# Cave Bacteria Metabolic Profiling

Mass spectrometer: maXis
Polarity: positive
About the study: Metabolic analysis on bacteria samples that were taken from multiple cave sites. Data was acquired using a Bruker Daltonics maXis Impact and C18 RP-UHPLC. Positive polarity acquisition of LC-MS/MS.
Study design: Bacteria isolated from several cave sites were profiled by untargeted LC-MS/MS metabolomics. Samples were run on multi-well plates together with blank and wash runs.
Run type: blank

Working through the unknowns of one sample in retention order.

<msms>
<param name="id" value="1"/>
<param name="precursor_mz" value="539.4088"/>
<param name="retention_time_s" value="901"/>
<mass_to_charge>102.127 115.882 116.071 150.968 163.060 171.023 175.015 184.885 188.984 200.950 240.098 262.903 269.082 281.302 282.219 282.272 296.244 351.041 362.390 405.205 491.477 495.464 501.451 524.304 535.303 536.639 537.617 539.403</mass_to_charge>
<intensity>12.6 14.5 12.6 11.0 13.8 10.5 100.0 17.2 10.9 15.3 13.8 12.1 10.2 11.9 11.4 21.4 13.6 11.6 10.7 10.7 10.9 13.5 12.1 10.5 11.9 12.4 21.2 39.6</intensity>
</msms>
Low-mass fragments fit 116.071 C5H10NO2+, 102.127 C6H16N+.

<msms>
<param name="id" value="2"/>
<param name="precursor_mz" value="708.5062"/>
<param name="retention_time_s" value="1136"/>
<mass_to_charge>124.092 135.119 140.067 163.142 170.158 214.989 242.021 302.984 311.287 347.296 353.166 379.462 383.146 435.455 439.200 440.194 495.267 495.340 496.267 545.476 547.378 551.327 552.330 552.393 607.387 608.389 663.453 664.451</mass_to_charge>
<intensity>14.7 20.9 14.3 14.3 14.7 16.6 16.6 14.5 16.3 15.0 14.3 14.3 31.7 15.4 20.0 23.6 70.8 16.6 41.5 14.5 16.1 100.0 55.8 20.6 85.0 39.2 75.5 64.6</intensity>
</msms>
Neutral losses: C2H7N to 663.453. Low-mass fragments fit 163.142 C7H19N2O2+. Formula candidates: C37H76NO7P2+, score 0.14.

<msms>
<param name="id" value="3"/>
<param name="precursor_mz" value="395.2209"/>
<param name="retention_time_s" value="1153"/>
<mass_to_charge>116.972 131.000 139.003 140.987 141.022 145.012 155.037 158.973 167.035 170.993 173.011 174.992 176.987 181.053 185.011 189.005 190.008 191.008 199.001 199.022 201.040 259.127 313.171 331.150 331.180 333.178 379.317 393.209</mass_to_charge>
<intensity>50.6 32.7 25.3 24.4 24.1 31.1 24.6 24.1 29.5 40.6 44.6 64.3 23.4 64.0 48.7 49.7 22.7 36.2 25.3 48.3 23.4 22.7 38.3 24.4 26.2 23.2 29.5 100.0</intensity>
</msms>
Formula candidates: C17H35N2O6S+, score 0.10.
